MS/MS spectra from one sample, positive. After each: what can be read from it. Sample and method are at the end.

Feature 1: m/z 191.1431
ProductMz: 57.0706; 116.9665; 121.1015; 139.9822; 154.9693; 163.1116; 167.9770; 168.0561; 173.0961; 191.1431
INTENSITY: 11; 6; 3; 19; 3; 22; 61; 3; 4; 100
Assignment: Neutral losses: C2H4 to 163.1116. Ion formula C13H19O+; adduct and structure open. This scan alone may not settle the call. RT 9.1 min.

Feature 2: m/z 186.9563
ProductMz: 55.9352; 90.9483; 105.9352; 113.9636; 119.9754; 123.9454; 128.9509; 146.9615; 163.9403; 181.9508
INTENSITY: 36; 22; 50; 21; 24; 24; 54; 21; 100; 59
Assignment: Likely inorganic or metal-containing ion. Confidence 0.80. RT 9.1 min.

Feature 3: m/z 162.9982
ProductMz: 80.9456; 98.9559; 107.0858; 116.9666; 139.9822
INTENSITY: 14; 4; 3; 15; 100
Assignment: Likely inorganic or metal-containing ion. Confidence 0.80. RT 9.2 min.

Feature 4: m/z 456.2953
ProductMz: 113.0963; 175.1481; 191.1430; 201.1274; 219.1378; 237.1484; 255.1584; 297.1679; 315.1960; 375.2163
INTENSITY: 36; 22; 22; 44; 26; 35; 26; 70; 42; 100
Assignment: Assigned ions: 375.2163 C22H31O5+, 201.1274 C14H17O+, 113.0963 C7H13O+. Tentatively C=CC1(C)CC(=O)C2(O)C(C)(O1)C(OC(=O)CCC)C(O)C1C(C)(C)CCC(O)C12C or a related isomer (C24H38O7, [M+NH4]+). Likely class: Prenol lipids. Confidence 0.51. RT 9.2 min.

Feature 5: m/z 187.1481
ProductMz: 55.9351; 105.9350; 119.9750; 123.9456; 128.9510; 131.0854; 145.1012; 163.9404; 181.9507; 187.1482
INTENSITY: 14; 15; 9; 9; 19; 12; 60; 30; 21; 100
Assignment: Neutral losses: C3H6 to 145.1012, C4H8 to 131.0854. Best ion formula, uncertain: C14H19+. This scan alone may not settle the call. RT 9.2 min.

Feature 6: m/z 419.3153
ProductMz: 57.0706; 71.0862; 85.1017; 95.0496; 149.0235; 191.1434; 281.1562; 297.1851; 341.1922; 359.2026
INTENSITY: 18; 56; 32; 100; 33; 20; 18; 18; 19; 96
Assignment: Fragment formulas: 149.0235 C8H5O3+, 95.0496 C6H7O+, 71.0862 C5H11+. Best ion formula, uncertain: C26H43O4+. Confidence 0.82. RT 9.3 min.

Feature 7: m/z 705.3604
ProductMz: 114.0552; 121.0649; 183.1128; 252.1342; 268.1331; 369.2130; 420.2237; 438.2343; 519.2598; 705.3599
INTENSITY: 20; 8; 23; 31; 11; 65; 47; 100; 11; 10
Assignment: Main product ions: 438.2343 C20H32N5O6+, 420.2237 C20H30N5O5+, 369.2130 C17H29N4O5+. [M+H]+ of C37H48N6O8; probably Antibiotic A-54556B, CC=CC=CC=CC(=O)NC(Cc1ccccc1)C(=O)NC1COC(=O)C2CCCN2C(=O)C(C)NC(=O)C(C)N(C)C(=O)C2CCCN2C1=O or a near isomer. Likely class: Peptidomimetics. Confidence 0.72. RT 9.3 min.
Ranked candidates for C37H48N6O8 [M+H]+: Antibiotic A-54556B, CC=CC=CC=CC(=O)NC(Cc1ccccc1)C(=O)NC1COC(=O)C2CCCN2C(=O)C(C)NC(=O)C(C)N(C)C(=O)C2CCCN2C1=O: 0.72 | something else: 0.28

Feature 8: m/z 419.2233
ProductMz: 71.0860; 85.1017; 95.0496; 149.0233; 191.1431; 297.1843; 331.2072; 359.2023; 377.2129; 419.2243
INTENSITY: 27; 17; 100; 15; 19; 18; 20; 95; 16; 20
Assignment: Neutral losses: C2H2O to 377.2129, C2H4O2 to 359.2023. Low-mass fragments fit 95.0496 C6H7O+, 85.1017 C6H13+, 71.0860 C5H11+. No confident formula. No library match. RT 9.3 min.

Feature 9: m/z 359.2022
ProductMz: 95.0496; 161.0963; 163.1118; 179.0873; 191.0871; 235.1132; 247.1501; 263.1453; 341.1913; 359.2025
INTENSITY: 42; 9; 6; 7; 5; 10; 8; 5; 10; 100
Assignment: Neutral losses: H2O to 341.1913. Low-mass fragments fit 163.1118 C11H15O+, 95.0496 C6H7O+. No confident formula. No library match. RT 9.3 min.

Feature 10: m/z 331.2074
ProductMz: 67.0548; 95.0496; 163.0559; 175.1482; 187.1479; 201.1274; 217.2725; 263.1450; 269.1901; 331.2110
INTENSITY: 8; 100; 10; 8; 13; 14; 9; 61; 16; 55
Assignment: Neutral losses: C5H8 to 263.1450. Low-mass fragments fit 95.0496 C6H7O+. No confident formula. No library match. RT 9.3 min.

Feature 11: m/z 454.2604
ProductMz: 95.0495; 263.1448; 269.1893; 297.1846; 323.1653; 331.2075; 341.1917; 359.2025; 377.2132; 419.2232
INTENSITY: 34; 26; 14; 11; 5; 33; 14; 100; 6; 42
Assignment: Neutral losses: H2O + NH3 to 419.2232. Low-mass fragments fit 95.0495 C6H7O+. No confident formula. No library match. RT 9.3 min.

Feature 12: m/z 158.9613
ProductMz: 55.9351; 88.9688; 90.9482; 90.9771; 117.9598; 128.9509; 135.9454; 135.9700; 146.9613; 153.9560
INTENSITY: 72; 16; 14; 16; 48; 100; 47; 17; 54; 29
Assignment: Likely inorganic or metal-containing ion. Confidence 0.80. RT 9.3 min.

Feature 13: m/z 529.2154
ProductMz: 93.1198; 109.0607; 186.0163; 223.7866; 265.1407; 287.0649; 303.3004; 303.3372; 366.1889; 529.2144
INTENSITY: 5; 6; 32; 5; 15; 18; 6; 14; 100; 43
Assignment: Fragments: 366.1889 C17H29NNaO6+, 287.0649 C12H12N2NaO5+, 186.0163 C8H5NNaO3+. Tentatively Antimycin A4a, CCCCC1C(=O)OC(C)C(NC(=O)c2cccc(NC=O)c2O)C(=O)OC(C)C1OC(=O)C(C)C or a related isomer (C25H34N2O9, [M+Na]+). Confidence 0.52. RT 9.3 min.
Ranked candidates for C25H34N2O9 [M+Na]+: Antimycin A4a, CCCCC1C(=O)OC(C)C(NC(=O)c2cccc(NC=O)c2O)C(=O)OC(C)C1OC(=O)C(C)C: 0.18 | Antimycin A4, CCCCC1C(=O)OC(C)C(NC(=O)c2cccc(NC=O)c2O)C(=O)OC(C)C1OC(=O)CCC: 0.18 | CCCCC1C(=O)OC(C)C(NC(=O)c2cccc(NC=O)c2O)C(=O)OCC1OC(=O)CC(C)C: 0.03 | something else: 0.61

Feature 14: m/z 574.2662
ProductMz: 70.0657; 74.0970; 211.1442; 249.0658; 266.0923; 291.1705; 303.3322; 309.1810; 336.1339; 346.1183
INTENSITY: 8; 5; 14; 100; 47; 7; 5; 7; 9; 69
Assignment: Fragments: 346.1183 C20H16N3O3+, 249.0658 C15H9N2O2+. Best ion formula, uncertain: C31H36N5O6+. Confidence 0.50. RT 9.4 min.

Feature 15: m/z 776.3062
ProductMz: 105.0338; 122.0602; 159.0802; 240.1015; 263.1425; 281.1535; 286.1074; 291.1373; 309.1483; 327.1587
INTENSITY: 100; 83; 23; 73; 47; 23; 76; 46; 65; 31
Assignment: Main product ions: 286.1074 C16H16NO4+, 122.0602 C7H8NO+, 105.0338 C7H5O+. Best ion formula, uncertain: C45H46NO11+. Confidence 0.74. RT 9.4 min.
Ranked candidates: CC(=O)OC1C2=C(C)C(OC(=O)C(O)C(NC(=O)c3ccccc3)c3ccccc3)CC(O)(C(OC(=O)c3ccccc3)c3ccccc3C1OC(C)=O)C2(C)C as [M+H]+: 0.14 | C=C1C2=CC(=O)C3(C)C(O)CC4OCC4(OC(C)=O)C3C(OC(=O)c3ccccc3)C(O)(CC1OC(=O)C(O)C(NC(=O)c1ccccc1)c1ccccc1)C2(C)C as [M+H-H2O]+: 0.07 | something else: 0.79

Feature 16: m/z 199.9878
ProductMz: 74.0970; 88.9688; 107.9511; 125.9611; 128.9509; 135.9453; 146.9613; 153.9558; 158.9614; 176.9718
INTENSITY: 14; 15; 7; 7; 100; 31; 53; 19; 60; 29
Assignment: Likely inorganic or metal-containing ion. Confidence 0.80. RT 9.4 min.

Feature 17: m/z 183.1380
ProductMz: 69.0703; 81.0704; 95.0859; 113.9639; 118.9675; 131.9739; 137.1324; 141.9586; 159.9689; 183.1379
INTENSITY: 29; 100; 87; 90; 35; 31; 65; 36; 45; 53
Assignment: Neutral losses: CH2O2 to 137.1324. Best ion formula, uncertain: C11H19O2+. This scan alone may not settle the call. RT 9.5 min.

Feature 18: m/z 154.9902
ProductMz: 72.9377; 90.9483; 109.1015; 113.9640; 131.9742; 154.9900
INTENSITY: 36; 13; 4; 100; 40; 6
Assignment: Likely inorganic or metal-containing ion. Confidence 0.80. RT 9.5 min.

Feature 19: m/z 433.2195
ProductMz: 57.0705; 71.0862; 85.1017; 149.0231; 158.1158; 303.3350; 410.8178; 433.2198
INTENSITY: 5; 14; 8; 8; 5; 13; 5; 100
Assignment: Best ion formula, uncertain: C22H34NaO7+. This scan alone may not settle the call. Confidence 0.69. RT 9.6 min.

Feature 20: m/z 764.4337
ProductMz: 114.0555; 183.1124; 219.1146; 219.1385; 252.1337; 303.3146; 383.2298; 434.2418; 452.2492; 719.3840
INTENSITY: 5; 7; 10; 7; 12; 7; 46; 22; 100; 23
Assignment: Best ion formula, uncertain: C40H58N7O8+. This ion alone may not settle the call. RT 9.6 min.

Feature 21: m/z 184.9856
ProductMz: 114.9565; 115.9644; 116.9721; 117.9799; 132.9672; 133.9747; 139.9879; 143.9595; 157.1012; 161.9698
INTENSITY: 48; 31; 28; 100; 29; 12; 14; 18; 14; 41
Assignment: Likely inorganic or metal-containing ion. Confidence 0.80. RT 9.6 min.

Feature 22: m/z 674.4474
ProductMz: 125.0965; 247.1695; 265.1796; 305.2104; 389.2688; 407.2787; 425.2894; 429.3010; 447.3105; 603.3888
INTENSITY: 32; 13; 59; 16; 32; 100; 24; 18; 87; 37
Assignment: Fragment formulas: 407.2787 C24H39O5+, 265.1796 C16H25O3+. Tentatively Monensin B, COC(C(C)C(=O)O)C(C)C1OC2(CCC(C)(C3CCC(C)(C4OC(C5OC(O)(CO)C(C)CC5C)CC4C)O3)O2)CC(O)C1C or a related isomer (C35H60O11, [M+NH4]+). Likely class: Fatty Acyls. Confidence 0.53. RT 9.7 min.
Ranked candidates for C35H60O11 [M+NH4]+: Monensin B, COC(C(C)C(=O)O)C(C)C1OC2(CCC(C)(C3CCC(C)(C4OC(C5OC(O)(CO)C(C)CC5C)CC4C)O3)O2)CC(O)C1C: 0.32 | something else: 0.68

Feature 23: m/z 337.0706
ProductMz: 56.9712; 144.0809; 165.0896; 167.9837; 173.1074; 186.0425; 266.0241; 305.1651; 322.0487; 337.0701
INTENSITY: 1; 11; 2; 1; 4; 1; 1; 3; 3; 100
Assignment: Low-mass fragments fit 173.1074 C11H13N2+, 144.0809 C10H10N+. No confident formula. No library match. RT 9.7 min.

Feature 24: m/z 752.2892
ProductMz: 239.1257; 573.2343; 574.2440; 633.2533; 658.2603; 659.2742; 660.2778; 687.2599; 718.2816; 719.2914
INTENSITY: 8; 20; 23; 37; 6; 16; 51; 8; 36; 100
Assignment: Ion C37H47NNaO14+, likely [M+Na]+ of C37H47NO14; structure open. This scan alone may not settle the call. Confidence 0.80. RT 9.8 min.

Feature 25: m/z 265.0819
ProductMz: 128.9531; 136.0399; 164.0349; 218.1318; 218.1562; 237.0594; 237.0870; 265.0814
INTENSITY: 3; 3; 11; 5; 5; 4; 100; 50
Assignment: Neutral losses: CO to 237.0870. Assigned ions: 237.0870 C11H13N2O4+, 164.0349 C8H6NO3+. Best ion formula, uncertain: C12H13N2O5+. Confidence 0.53. RT 9.8 min.
Ranked candidates: Streptomyceamide B, CC1OC(=O)c2cccc(NC=O)c2OC(=O)C1N as [M+H]+: 0.09 | N-(3-formamido-2-hydroxybenzoyl)-l-threonine, CC(O)C(NC(=O)c1cccc(NC=O)c1O)C(=O)O as [M+H-H2O]+: 0.09 | something else: 0.82

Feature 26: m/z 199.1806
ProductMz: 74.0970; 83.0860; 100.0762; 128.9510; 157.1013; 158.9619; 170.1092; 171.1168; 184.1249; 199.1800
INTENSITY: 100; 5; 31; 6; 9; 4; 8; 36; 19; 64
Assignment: Ion C11H23N2O+, likely [M+H]+ of C11H22N2O; structure open. Confidence 0.80. RT 9.8 min.

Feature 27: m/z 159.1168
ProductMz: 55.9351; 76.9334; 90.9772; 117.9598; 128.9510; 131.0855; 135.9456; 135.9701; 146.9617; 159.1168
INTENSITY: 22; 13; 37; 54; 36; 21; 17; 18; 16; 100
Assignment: Neutral losses: C2H4 to 131.0855. Ion formula C12H15+; adduct and structure open. Possibly formed in the source. Much of the strong signal is not assigned to this ion. RT 9.8 min.

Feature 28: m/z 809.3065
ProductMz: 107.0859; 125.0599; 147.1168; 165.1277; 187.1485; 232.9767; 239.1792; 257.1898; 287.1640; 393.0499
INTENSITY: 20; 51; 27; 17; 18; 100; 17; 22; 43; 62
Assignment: Fragments: 393.0499 C16H19Cl2O7+, 232.9767 C9H7Cl2O3+. Tentatively CCc1c(Cl)c(O)c(Cl)c(O)c1C(=O)OC1C(C)OC(OCC2=CC=CCC(O)C(C)=CC(CC)C=C(C)C=C(C)C3CC(OC2=O)C(C)O3)C(OC)C1O or a related isomer (C41H54Cl2O12, [M+H]+). Confidence 0.50. RT 9.8 min.
Ranked candidates: CCc1c(Cl)c(O)c(Cl)c(O)c1C(=O)OC1C(C)OC(OCC2=CC=CCC(O)C(C)=CC(CC)C(O)C(C)=CC(C)=CCC(C(C)O)OC2=O)C(OC)C1O as [M+H-H2O]+: 0.30 | CCc1c(Cl)c(O)c(Cl)c(O)c1C(=O)OC1C(C)OC(OCC2=CC=CCC(O)C(C)=CC(CC)C=C(C)C=C(C)C3CC(OC2=O)C(C)O3)C(OC)C1O as [M+H]+: 0.10 | something else: 0.60

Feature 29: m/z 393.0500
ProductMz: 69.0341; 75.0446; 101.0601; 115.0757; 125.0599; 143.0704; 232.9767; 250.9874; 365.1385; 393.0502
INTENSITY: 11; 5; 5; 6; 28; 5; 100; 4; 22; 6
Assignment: Peaks explained: 232.9767 C9H7Cl2O3+, 125.0599 C7H9O2+, 115.0757 C6H11O2+, 69.0341 C4H5O+. Ion C16H19Cl2O7+, likely [M+H]+ of C16H18Cl2O7; structure open. Confidence 0.86. RT 9.8 min.
Ranked candidates for C16H20Cl2O8 [M+H-H2O]+: CCc1c(Cl)c(O)c(Cl)c(O)c1C(=O)OC1C(C)OC(O)C(OC)C1O: 0.09 | CCc1c(Cl)c(O)c(Cl)c(O)c1C(=O)OC1C(O)C(C)OC(O)C1OC: 0.05 | something else: 0.86

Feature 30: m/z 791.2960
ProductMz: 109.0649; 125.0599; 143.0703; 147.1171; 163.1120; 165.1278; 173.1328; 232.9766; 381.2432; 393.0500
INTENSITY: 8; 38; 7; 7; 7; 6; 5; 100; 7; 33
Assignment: Best ion formula, uncertain: C41H53Cl2O11+. This ion alone may not settle the call. Confidence 0.76. RT 9.8 min.

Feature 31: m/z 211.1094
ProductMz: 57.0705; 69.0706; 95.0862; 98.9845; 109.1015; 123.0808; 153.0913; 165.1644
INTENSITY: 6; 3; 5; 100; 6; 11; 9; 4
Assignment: Fragments: 123.0808 C8H11O+, 98.9845 H4O4P+. Best ion formula, uncertain: C8H20O4P+. Confidence 0.73. RT 9.9 min.

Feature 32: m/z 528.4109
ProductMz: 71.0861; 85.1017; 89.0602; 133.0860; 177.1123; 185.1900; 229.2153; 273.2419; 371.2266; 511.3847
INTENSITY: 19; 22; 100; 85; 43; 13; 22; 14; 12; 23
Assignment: Neutral losses: NH3 to 511.3847. Fragments: 133.0860 C6H13O3+, 89.0602 C4H9O2+. Tentatively CCCCCCCCCCOCCOCCOCCOCCOCCOCCOCCOCCO or a related isomer (C26H54O9, [M+NH4]+). Likely class: Organooxygen compounds. Confidence 0.58. RT 9.9 min.
Ranked candidates for C26H54O9 [M+NH4]+: CCCCCCCCCCOCCOCCOCCOCCOCCOCCOCCOCCO: 0.58 | CC(C)CCCCCCCOCCOCCOCCOCCOCCOCCOCCOCCO: 0.04 | something else: 0.38

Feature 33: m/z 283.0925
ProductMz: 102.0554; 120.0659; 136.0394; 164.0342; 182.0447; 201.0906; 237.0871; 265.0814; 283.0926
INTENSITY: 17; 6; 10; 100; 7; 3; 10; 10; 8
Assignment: Neutral losses: H2O to 265.0814, CH2O2 to 237.0871. Tentatively N-(3-formamido-2-hydroxybenzoyl)-l-threonine, CC(O)C(NC(=O)c1cccc(NC=O)c1O)C(=O)O or a related isomer (C12H14N2O6, [M+H]+). Likely class: Benzene and substituted derivatives. Confidence 0.51. RT 9.9 min.
Ranked candidates for C12H14N2O6 [M+H]+: N-(3-formamido-2-hydroxybenzoyl)-l-threonine, CC(O)C(NC(=O)c1cccc(NC=O)c1O)C(=O)O: 0.29 | COC(=O)C(CO)NC(=O)c1cccc(NC=O)c1O: 0.11 | CC(OC(=O)c1cccc(NC=O)c1O)C(N)C(=O)O (in silico): 0.04 | something else: 0.56

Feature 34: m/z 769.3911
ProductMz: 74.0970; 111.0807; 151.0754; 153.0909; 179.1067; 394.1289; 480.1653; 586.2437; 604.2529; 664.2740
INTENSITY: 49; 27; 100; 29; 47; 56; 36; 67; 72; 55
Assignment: Tentatively CCCNCc1c2c(O)c3c(O)c(C)c4c(c3c1O)C(=O)C(C)(OC=CC(OC)C(C)C(OC(C)=O)C(C)C(O)C(C)C(O)C(C)C=CC=C(C)C(=O)N2)O4 or a related isomer (C41H56N2O12, [M+H]+). This scan alone may not settle the call. Confidence 0.51. RT 9.9 min.
Ranked candidates for C41H56N2O12 [M+H]+: CCN(CC)C(=O)COc1cc2c(O)c3c(O)c(C)c4c(c13)C(=O)C(C)(OC=CC(OC)C(C)C(O)C(C)C(O)C(C)C(O)C(C)C=CC=C(C)C(=O)N2)O4: 0.21 | CCCNCc1c2c(O)c3c(O)c(C)c4c(c3c1O)C(=O)C(C)(OC=CC(OC)C(C)C(OC(C)=O)C(C)C(O)C(C)C(O)C(C)C=CC=C(C)C(=O)N2)O4: 0.05 | something else: 0.74

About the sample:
Acquired on: Q Exactive HF
Preparation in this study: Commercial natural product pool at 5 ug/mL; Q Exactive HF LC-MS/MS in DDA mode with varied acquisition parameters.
Material: commercial natural products pool
Method: DDA, NCE 20
Dose: 5 ug/mL
Dataset: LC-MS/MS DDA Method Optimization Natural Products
Keywords: Natural compounds, Parameters, DDA
MassIVE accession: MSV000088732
